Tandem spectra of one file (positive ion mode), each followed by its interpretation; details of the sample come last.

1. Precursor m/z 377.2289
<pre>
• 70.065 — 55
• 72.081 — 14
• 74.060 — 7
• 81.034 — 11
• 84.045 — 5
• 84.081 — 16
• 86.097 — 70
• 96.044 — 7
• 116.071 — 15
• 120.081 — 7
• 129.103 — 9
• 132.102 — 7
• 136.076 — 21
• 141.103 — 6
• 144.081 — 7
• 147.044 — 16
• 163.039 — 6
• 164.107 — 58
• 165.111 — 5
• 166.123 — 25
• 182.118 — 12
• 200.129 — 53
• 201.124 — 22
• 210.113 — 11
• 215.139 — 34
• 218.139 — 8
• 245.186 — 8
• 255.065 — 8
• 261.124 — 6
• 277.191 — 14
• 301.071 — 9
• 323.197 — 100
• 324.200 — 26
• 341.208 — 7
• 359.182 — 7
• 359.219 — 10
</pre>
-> Ion C17H33N2O7+, likely [M+H]+ of C17H32N2O7; structure open. Confidence 0.87. tR 2.2 min.
Fragment ions: 70.065: C4H8N+ | 72.081: C4H10N+ | 74.060: C3H8NO+ | 81.034: C5H5O+ | 84.045: C4H6NO+ | 84.081: C5H10N+ | 86.097: C5H12N+ | 96.044: C5H6NO+ | 116.071: C5H10NO2+ | 120.081: C8H10N+ | 129.103: C6H13N2O+ | 132.102: C6H14NO2+ | 136.076: C8H10NO+ | 141.103: C7H13N2O+ | 144.081: C10H10N+ | 147.044: C9H7O2+ | 163.039: C9H7O3+ | 164.107: C10H14NO+ | 166.123: C10H16NO+ | 182.118: C10H16NO2+ loss of C7H17NO5 | 200.129: C10H18NO3+ loss of C7H15NO4 | 201.124: C9H17N2O3+ loss of C8H16O4 | 215.139: C10H19N2O3+ loss of C7H14O4 | 218.139: C10H20NO4+ loss of C7H13NO3 | 245.186: C12H25N2O3+ loss of C5H8O4 | 261.124: C14H17N2O3+ loss of C3H16O4 | 277.191: C16H25N2O2+ loss of CH8O5 | 323.197: C17H27N2O4+ loss of 3 H2O | 341.208: C17H29N2O5+ loss of 2 H2O | 359.219: C17H31N2O6+ loss of H2O

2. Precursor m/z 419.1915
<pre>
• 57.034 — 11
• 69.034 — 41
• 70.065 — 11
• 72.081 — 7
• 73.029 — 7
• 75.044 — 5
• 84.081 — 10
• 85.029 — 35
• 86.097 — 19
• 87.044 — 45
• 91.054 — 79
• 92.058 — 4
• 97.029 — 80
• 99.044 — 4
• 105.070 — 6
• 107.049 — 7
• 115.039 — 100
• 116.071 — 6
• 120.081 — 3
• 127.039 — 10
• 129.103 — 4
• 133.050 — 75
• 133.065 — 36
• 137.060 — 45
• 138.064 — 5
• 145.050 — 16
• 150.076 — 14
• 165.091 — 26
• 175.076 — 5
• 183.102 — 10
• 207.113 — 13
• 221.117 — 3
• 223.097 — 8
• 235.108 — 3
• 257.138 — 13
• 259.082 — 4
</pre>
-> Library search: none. No formula scored well. Precursor loses C6H10O5 to 257.138. Low-mass fragments fit 165.091 C10H13O2+, 150.076 C5H12NO4+, 145.050 C6H9O4+, 137.060 C8H9O2+, 133.050 C5H9O4+, 127.039 C6H7O3+, 116.071 C5H10NO2+, 115.039 C5H7O3+, 107.049 C7H7O+, 105.070 C8H9+, 97.029 C5H5O2+, 91.054 C7H7+, 87.044 C4H7O2+, 86.097 C5H12N+, 85.029 C4H5O2+, 84.081 C5H10N+, 73.029 C3H5O2+, 72.081 C4H10N+, 70.065 C4H8N+, 69.034 C4H5O+, 57.034 C3H5O+. Often a marker: 91.054 (benzyl or tropylium), 86.097 (leucine or isoleucine immonium); isomers are possible. tR 2.2 min.

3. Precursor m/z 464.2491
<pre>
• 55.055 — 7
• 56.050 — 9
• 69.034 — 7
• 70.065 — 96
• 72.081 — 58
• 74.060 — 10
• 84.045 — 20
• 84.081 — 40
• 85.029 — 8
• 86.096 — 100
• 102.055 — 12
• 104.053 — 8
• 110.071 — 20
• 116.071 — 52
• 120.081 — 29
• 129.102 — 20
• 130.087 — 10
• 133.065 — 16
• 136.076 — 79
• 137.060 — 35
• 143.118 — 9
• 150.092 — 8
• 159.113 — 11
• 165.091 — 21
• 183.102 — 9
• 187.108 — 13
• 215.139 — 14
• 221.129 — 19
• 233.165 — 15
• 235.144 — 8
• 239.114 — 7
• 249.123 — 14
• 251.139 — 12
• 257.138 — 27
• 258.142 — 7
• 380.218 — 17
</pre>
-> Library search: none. No formula scored well. Low-mass fragments fit 165.091 C10H13O2+, 159.113 C7H15N2O2+, 150.092 C9H12NO+, 143.118 C7H15N2O+, 137.060 C8H9O2+, 136.076 C8H10NO+, 130.087 C6H12NO2+, 129.102 C6H13N2O+, 120.081 C8H10N+, 116.071 C5H10NO2+, 110.071 C5H8N3+, 102.055 C4H8NO2+, 86.096 C5H12N+, 85.029 C4H5O2+, 84.081 C5H10N+, 84.045 C4H6NO+, 74.060 C3H8NO+, 72.081 C4H10N+, 70.065 C4H8N+, 69.034 C4H5O+, 56.050 C3H6N+, 55.055 C4H7+. Often a marker: 136.076 (tyrosine immonium), 120.081 (phenylalanine immonium), 110.071 (histidine immonium); isomers are possible. tR 2.2 min.

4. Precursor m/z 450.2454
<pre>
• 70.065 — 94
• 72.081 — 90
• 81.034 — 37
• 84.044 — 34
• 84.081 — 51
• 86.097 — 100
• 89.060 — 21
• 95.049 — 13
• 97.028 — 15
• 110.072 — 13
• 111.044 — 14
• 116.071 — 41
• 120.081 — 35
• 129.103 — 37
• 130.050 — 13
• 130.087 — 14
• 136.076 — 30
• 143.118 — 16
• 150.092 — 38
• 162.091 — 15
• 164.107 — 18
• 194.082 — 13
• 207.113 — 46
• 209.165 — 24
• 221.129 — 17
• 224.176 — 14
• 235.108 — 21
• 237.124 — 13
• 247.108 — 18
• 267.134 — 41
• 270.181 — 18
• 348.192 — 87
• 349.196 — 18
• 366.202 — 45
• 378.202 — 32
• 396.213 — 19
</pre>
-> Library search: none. Tentative formulas, best first: C19H36N3O9+ (95% of fragment height). Precursor loses 3 H2O to 396.213, C6H12O6 to 270.181. Low-mass fragments fit 164.107 C10H14NO+, 150.092 C9H12NO+, 143.118 C7H15N2O+, 136.076 C8H10NO+, 130.087 C6H12NO2+, 130.050 C5H8NO3+, 129.103 C6H13N2O+, 120.081 C8H10N+, 116.071 C5H10NO2+, 111.044 C6H7O2+, 110.072 C5H8N3+, 97.028 C5H5O2+, 95.049 C6H7O+, 89.060 C4H9O2+, 86.097 C5H12N+, 84.081 C5H10N+, 84.044 C4H6NO+, 81.034 C5H5O+, 72.081 C4H10N+, 70.065 C4H8N+. Often a marker: 136.076 (tyrosine immonium), 120.081 (phenylalanine immonium), 89.060 (polyethylene glycol unit); isomers are possible. tR 2.3 min.

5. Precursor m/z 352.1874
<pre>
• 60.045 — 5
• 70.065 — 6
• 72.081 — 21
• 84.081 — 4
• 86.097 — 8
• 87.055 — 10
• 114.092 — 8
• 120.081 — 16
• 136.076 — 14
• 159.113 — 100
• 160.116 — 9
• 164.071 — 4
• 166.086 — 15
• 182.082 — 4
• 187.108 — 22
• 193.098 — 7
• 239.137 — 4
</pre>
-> [M+H]+ of C17H25N3O5; a weak lead is Val-Ser-Phe, CC(C)C(N)C(=O)NC(CO)C(=O)NC(Cc1ccccc1)C(=O)O or something close to it. Class: Polypeptides. Confidence 0.69. tR 2.4 min.
Possible structures for C17H25N3O5 [M+H]+ (probability): Val-Ser-Phe, CC(C)C(N)C(=O)NC(CO)C(=O)NC(Cc1ccccc1)C(=O)O: 69% | Ser-Val-Phe, CC(C)C(NC(=O)C(N)CO)C(=O)NC(Cc1ccccc1)C(=O)O: 4% | something else: 27%
Fragment ions: 60.045: C2H6NO+ | 70.065: C4H8N+ | 72.081: C4H10N+ | 86.097: C5H12N+ | 87.055: C3H7N2O+ | 114.092: C6H12NO+ | 120.081: C8H10N+ | 136.076: C8H10NO+ | 159.113: C7H15N2O2+ loss of C10H11NO3 | 166.086: C9H12NO2+ loss of C8H14N2O3 | 182.082: C9H12NO3+ loss of C8H14N2O2 | 187.108: C8H15N2O3+ loss of C9H11NO2 | 193.098: C10H13N2O2+ loss of C7H13NO3

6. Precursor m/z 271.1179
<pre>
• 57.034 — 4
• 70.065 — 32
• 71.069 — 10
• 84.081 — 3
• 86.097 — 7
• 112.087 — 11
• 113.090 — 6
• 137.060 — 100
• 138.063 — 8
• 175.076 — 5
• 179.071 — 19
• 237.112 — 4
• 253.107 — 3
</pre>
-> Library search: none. No formula scored well. Low-mass fragments fit 137.060 C8H9O2+, 112.087 C5H10N3+, 86.097 C5H12N+, 70.065 C4H8N+. Often a marker: 70.065 (proline immonium); isomers are possible. tR 2.4 min.

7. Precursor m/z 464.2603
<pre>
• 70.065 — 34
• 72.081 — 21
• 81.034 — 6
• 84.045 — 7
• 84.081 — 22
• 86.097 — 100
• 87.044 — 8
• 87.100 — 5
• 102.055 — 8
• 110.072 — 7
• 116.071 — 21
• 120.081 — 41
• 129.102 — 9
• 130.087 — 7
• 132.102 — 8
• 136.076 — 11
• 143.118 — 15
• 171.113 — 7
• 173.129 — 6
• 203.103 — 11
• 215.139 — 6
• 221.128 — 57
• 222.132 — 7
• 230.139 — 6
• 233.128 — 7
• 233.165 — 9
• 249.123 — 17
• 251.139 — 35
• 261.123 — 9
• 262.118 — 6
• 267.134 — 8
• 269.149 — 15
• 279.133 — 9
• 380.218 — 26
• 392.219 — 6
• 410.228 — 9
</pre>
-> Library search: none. Tentative formulas, best first: C20H38N3O9+ (90% of fragment height). Low-mass fragments fit 173.129 C8H17N2O2+, 171.113 C8H15N2O2+, 143.118 C7H15N2O+, 136.076 C8H10NO+, 132.102 C6H14NO2+, 130.087 C6H12NO2+, 129.102 C6H13N2O+, 120.081 C8H10N+, 116.071 C5H10NO2+, 110.072 C5H8N3+, 102.055 C4H8NO2+, 87.044 C4H7O2+, 86.097 C5H12N+, 84.081 C5H10N+, 84.045 C4H6NO+, 81.034 C5H5O+, 72.081 C4H10N+, 70.065 C4H8N+. Often a marker: 120.081 (phenylalanine immonium), 86.097 (leucine or isoleucine immonium), 84.081 (lysine or pipecolate immonium); isomers are possible. tR 2.6 min.

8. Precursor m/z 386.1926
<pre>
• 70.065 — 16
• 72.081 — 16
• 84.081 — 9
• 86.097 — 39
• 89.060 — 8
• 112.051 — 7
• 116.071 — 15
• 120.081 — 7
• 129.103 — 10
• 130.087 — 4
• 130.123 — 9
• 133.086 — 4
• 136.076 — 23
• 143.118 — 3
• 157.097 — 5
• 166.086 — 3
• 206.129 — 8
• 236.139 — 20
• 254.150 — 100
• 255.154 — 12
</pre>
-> Ion C17H28N3O7+, likely [M+H]+ of C17H27N3O7; structure open. Confidence 0.76. tR 2.6 min.
Fragment ions: 70.065: C4H8N+ | 72.081: C4H10N+ | 84.081: C5H10N+ | 86.097: C5H12N+ | 89.060: C4H9O2+ | 112.051: C4H6N3O+ | 116.071: C5H10NO2+ | 120.081: C8H10N+ | 129.103: C6H13N2O+ | 130.087: C6H12NO2+ | 130.123: C7H16NO+ | 136.076: C8H10NO+ | 157.097: C7H13N2O2+ | 206.129: C11H16N3O+ loss of C6H12O6 | 236.139: C12H18N3O2+ loss of C5H10O5 | 254.150: C12H20N3O3+ loss of C5H8O4

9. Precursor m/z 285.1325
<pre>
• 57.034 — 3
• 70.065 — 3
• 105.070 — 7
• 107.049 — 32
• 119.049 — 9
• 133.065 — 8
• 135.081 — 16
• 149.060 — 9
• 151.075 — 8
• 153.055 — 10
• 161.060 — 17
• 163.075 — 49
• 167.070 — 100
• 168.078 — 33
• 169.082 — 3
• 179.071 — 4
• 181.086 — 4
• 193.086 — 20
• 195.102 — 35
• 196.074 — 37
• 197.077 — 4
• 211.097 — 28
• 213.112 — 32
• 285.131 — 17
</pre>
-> Ion C14H21O6+, likely [M+H]+ of C14H20O6; structure open. Confidence 0.84. tR 2.6 min.
Fragment ions: 105.070: C8H9+ loss of C6H12O6 | 107.049: C7H7O+ loss of C7H14O5 | 119.049: C8H7O+ loss of C6H14O5 | 133.065: C9H9O+ loss of C5H12O5 | 135.081: C9H11O+ loss of C5H10O5 | 149.060: C9H9O2+ loss of C5H12O4 | 151.075: C9H11O2+ loss of C5H10O4 | 153.055: C8H9O3+ loss of C6H12O3 | 163.075: C10H11O2+ loss of C4H10O4 | 167.070: C9H11O3+ loss of C5H10O3 | 168.078: C9H12O3+• | 179.071: C10H11O3+ loss of C4H10O3 | 193.086: C11H13O3+ loss of C3H8O3 | 195.102: C11H15O3+ loss of C3H6O3 | 196.074: C10H12O4+• | 211.097: C11H15O4+ loss of C3H6O2 | 213.112: C11H17O4+ loss of C3H4O2 | 285.131: precursor

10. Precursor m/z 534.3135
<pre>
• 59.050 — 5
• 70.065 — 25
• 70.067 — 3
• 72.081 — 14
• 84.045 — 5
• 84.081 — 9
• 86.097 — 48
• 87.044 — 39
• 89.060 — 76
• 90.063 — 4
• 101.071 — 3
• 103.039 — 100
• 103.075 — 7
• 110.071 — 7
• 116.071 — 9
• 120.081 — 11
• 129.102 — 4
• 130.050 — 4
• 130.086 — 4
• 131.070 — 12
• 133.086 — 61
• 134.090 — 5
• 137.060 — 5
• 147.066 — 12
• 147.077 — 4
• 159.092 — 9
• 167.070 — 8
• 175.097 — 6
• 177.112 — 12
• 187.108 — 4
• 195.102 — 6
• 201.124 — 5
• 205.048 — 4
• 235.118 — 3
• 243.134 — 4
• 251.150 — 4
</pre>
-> Tentative composition C22H48NO13+. Confidence 0.54. tR 2.7 min.
Fragment ions: 59.050: C3H7O+ | 87.044: C4H7O2+ | 89.060: C4H9O2+ | 103.039: C4H7O3+ | 103.075: C5H11O2+ | 131.070: C6H11O3+ | 133.086: C6H13O3+ | 137.060: C8H9O2+ | 147.066: C6H11O4+ | 167.070: C9H11O3+ | 175.097: C8H15O4+ | 177.112: C8H17O4+ | 195.102: C11H15O3+

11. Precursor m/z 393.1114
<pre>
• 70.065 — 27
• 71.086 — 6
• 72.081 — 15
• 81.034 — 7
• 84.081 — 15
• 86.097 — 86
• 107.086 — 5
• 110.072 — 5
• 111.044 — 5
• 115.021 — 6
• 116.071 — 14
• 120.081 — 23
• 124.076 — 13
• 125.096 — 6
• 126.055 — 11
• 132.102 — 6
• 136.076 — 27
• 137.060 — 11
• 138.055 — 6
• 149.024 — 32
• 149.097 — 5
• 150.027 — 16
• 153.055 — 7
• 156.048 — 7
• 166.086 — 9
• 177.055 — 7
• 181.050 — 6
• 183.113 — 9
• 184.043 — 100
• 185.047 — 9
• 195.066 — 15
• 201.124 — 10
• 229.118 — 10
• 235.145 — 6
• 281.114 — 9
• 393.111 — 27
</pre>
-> Tentative composition C18H21N2O6S+. Confidence 0.68. tR 2.7 min.
Fragment ions: 70.065: C4H8N+ | 71.086: C5H11+ | 72.081: C4H10N+ | 81.034: C5H5O+ | 84.081: C5H10N+ | 86.097: C5H12N+ | 107.086: C8H11+ | 111.044: C6H7O2+ | 115.021: C5H7OS+ | 116.071: C5H10NO2+ | 120.081: C8H10N+ | 124.076: C7H10NO+ | 125.096: C8H13O+ | 126.055: C6H8NO2+ | 132.102: C6H14NO2+ | 136.076: C8H10NO+ | 137.060: C8H9O2+ | 138.055: C7H8NO2+ | 149.024: C8H5O3+ | 149.097: C10H13O+ | 153.055: C8H9O3+ | 156.048: C7H10NOS+ | 166.086: C9H12NO2+ | 177.055: C10H9O3+ | 181.050: C9H9O4+ | 183.113: C9H15N2O2+ | 184.043: C8H10NO2S+ | 195.066: C10H11O4+ loss of C8H10N2O2S | 229.118: C10H17N2O4+ loss of C8H4O2S | 281.114: C13H17N2O5+ loss of C5H4OS | 393.111: precursor

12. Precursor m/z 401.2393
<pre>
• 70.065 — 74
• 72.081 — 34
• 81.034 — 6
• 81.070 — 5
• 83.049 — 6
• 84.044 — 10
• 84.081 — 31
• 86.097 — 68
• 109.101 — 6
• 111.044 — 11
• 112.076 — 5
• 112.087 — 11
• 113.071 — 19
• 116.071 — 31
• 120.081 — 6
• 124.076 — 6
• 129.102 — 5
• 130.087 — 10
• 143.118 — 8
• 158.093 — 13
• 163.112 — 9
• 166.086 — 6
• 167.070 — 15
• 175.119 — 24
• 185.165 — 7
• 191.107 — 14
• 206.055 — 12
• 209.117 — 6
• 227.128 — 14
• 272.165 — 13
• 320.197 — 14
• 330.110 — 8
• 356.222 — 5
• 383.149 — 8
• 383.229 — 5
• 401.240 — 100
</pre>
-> Tentative composition C18H33N4O6+. Confidence 0.78. tR 2.7 min.
Possible structures for C18H29N3O6 [M+NH4]+ (probability): CCCNC(=O)C1OC1C(=O)NC(C(=O)N1CCCC1C(=O)O)C(C)CC: 14% | something else: 86%
Fragment ions: 70.065: C4H8N+ | 72.081: C4H10N+ | 81.034: C5H5O+ | 81.070: C6H9+ | 83.049: C5H7O+ | 84.044: C4H6NO+ | 84.081: C5H10N+ | 86.097: C5H12N+ | 109.101: C8H13+ | 111.044: C6H7O2+ | 112.076: C6H10NO+ | 112.087: C5H10N3+ | 113.071: C5H9N2O+ | 116.071: C5H10NO2+ | 120.081: C8H10N+ | 124.076: C7H10NO+ | 129.102: C6H13N2O+ | 130.087: C6H12NO2+ | 143.118: C7H15N2O+ | 158.093: C6H12N3O2+ | 163.112: C11H15O+ | 166.086: C9H12NO2+ | 167.070: C9H11O3+ | 175.119: C6H15N4O2+ | 185.165: C10H21N2O+ | 191.107: C12H15O2+ | 206.055: C9H8N3O3+ loss of C9H25NO3 | 209.117: C12H17O3+ loss of C6H16N4O3 | 227.128: C12H19O4+ loss of C6H14N4O2 | 272.165: C17H22NO2+ loss of CH11N3O4 | 320.197: C17H26N3O3+ loss of CH7NO3 | 383.229: C18H31N4O5+ loss of H2O | 401.240: precursor

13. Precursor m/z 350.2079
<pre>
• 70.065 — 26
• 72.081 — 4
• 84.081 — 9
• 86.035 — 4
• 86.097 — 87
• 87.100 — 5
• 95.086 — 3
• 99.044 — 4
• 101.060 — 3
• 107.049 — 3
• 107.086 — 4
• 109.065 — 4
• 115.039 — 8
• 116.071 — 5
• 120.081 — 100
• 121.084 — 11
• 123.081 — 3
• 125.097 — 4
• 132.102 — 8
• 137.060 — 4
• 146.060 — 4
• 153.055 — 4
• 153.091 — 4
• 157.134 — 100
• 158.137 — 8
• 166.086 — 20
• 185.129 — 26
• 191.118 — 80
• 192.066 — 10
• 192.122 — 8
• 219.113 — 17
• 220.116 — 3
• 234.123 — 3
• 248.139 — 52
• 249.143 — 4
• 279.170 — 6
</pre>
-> [M+H]+ of C18H27N3O4; a weak lead is Ala-Phe-Ile, CCC(C)C(NC(=O)C(Cc1ccccc1)NC(=O)C(C)N)C(=O)O or something close to it. Confidence 0.51. tR 2.7 min.
Possible structures for C18H27N3O4 [M+H]+ (probability): Ala-Phe-Leu, CC(C)CC(NC(=O)C(Cc1ccccc1)NC(=O)C(C)N)C(=O)O: 16% | Ala-Phe-Ile, CCC(C)C(NC(=O)C(Cc1ccccc1)NC(=O)C(C)N)C(=O)O: 12% | something else: 72%
Fragment ions: 70.065: C4H8N+ | 84.081: C5H10N+ | 86.097: C5H12N+ | 99.044: C5H7O2+ | 107.086: C8H11+ | 109.065: C7H9O+ | 115.039: C5H7O3+ | 116.071: C5H10NO2+ | 120.081: C8H10N+ | 125.097: C8H13O+ | 132.102: C6H14NO2+ | 137.060: C8H9O2+ | 146.060: C9H8NO+ | 153.091: C9H13O2+ loss of C9H15N3O2 | 157.134: C8H17N2O+ loss of C10H11NO3 | 166.086: C9H12NO2+ loss of C9H16N2O2 | 185.129: C9H17N2O2+ loss of C9H11NO2 | 191.118: C11H15N2O+ loss of C7H13NO3 | 192.066: C10H10NO3+ loss of C8H18N2O | 219.113: C12H15N2O2+ loss of C6H13NO2 | 248.139: C13H18N3O2+ loss of C5H10O2 | 279.170: C15H23N2O3+ loss of C3H5NO

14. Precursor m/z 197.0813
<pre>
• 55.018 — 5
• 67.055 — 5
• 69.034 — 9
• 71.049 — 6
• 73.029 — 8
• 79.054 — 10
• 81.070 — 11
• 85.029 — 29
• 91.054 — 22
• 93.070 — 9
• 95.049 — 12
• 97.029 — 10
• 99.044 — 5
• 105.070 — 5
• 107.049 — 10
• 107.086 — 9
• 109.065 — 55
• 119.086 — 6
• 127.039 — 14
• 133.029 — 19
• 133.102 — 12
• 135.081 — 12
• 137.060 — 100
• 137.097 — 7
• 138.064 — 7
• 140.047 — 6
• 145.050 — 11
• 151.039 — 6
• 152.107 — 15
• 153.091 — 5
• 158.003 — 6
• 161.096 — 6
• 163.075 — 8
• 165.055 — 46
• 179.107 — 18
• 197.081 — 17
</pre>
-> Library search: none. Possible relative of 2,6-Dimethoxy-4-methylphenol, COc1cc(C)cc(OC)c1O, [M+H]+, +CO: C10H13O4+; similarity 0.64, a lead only. Tentative formulas, best first: C10H13O4+ (91% of fragment height). Top candidate: [M+H]+ of C10H12O4. Under C10H13O4+: assigned ions: 165.055 C9H9O3+, 153.091 C9H13O2+, 151.039 C8H7O3+, 145.050 C6H9O4+, 137.060 C8H9O2+, 135.081 C9H11O+, 133.029 C8H5O2+, 127.039 C6H7O3+, 119.086 C9H11+, 109.065 C7H9O+, 107.086 C8H11+, 107.049 C7H7O+, 105.070 C8H9+, 99.044 C5H7O2+, 97.029 C5H5O2+, 95.049 C6H7O+, 93.070 C7H9+, 91.054 C7H7+, 85.029 C4H5O2+, 81.070 C6H9+, 79.054 C6H7+, 73.029 C3H5O2+, 71.049 C4H7O+, 69.034 C4H5O+, 67.055 C5H7+, 55.018 C3H3O+. Precursor loses CH4O to 165.055, C2H4O2 to 137.060. tR 2.7 min.

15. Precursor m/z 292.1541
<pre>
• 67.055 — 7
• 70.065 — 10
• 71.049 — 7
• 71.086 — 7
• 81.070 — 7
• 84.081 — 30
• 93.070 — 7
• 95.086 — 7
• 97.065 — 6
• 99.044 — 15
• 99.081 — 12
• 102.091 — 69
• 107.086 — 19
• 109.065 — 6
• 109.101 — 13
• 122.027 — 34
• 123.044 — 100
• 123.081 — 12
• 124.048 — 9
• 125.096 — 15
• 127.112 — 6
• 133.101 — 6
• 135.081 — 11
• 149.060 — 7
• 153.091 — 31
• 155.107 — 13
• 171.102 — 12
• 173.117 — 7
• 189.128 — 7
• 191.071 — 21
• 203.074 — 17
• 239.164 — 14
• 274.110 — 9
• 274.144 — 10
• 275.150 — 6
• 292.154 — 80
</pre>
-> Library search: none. No formula scored well. Precursor loses H2O to 274.144. Low-mass fragments fit 173.117 C9H17O3+, 171.102 C9H15O3+, 155.107 C9H15O2+, 153.091 C9H13O2+, 135.081 C9H11O+, 133.101 C10H13+, 127.112 C8H15O+, 125.096 C8H13O+, 123.081 C8H11O+, 123.044 C7H7O2+, 109.101 C8H13+, 109.065 C7H9O+, 107.086 C8H11+, 102.091 C5H12NO+, 99.081 C6H11O+, 99.044 C5H7O2+, 97.065 C6H9O+, 95.086 C7H11+, 93.070 C7H9+, 84.081 C5H10N+, 81.070 C6H9+, 71.086 C5H11+, 71.049 C4H7O+, 70.065 C4H8N+, 67.055 C5H7+. Often a marker: 84.081 (lysine or pipecolate immonium); isomers are possible. tR 2.7 min.

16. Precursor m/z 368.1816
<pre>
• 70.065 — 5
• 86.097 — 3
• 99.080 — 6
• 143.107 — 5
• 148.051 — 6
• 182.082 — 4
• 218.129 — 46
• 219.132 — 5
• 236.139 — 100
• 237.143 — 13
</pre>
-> Ion C17H26N3O6+, likely [M+H]+ of C17H25N3O6; structure open. Class: Pyrimidine nucleosides. Confidence 0.90. tR 2.8 min.
Possible structures for C17H25N3O6 [M+H]+ (probability): CCCCCC(O)c1cnc2ccn(C3OC(CO)C(O)C3O)c(=O)n12 (in silico): 15% | something else: 85%
Fragment ions: 70.065: C4H8N+ | 99.080: C6H11O+ | 143.107: C8H15O2+ | 148.051: C7H6N3O+ | 218.129: C12H16N3O+ loss of C5H10O5 | 236.139: C12H18N3O2+ loss of C5H8O4

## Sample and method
Species: Homo sapiens
Mass spectrometer: Q Exactive
Study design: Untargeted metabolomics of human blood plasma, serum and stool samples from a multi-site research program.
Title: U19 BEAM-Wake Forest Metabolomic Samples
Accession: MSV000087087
